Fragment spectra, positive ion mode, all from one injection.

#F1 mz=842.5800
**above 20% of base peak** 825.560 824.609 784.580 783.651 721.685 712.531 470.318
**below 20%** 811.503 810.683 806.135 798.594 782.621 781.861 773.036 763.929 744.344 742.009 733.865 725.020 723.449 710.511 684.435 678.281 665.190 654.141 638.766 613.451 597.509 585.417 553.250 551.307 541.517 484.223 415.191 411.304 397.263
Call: Best ion formula, uncertain: C50H76N5O6+. Another ion of the same compound would help confirm this. Elutes at 14.7 min.

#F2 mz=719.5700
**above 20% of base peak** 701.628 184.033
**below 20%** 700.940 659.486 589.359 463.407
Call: Best ion formula, uncertain: C39H80N2O7P+. A better scan would help confirm this. Elutes at 15.0 min.

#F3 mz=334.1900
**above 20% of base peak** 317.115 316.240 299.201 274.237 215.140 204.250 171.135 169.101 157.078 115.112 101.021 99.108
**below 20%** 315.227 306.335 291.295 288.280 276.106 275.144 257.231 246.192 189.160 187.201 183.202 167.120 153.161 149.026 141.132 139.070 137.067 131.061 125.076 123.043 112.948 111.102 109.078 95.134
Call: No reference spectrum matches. Formula: undetermined. Fragments with one fitting formula: 169.101 C13H13+. Elutes at 15.5 min.

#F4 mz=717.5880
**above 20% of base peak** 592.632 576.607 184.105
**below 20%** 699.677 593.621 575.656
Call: The ion is C40H82N2O6P+. A better scan would help confirm this. Elutes at 19.5 min.

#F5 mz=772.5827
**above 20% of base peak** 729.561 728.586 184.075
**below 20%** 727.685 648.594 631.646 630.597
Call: Best ion formula, uncertain: C43H83NO8P+. Elutes at 19.8 min.

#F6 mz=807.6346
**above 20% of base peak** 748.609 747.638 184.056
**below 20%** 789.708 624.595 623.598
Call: Best ion formula, uncertain: C47H88N2O6P+. A better scan would help confirm this. Elutes at 20.1 min.

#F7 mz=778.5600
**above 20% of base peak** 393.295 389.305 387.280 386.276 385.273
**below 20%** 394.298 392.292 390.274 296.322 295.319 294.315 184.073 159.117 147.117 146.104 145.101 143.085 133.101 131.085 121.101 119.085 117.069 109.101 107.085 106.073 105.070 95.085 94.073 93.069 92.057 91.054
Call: Best ion formula, uncertain: C45H79NO7P+. What was isolated is the M+2 isotope of that ion. Estimated probability 0.53. Elutes at 21.5 min.

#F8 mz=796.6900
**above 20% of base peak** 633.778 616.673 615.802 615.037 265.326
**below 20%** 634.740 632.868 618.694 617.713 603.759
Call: Best ion formula, uncertain: C48H92NO7+. What was isolated is the M+2 isotope of that ion. Elutes at 24.5 min.

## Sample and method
Source: Homo sapiens
MS platform: LTQ Velos ETD
Study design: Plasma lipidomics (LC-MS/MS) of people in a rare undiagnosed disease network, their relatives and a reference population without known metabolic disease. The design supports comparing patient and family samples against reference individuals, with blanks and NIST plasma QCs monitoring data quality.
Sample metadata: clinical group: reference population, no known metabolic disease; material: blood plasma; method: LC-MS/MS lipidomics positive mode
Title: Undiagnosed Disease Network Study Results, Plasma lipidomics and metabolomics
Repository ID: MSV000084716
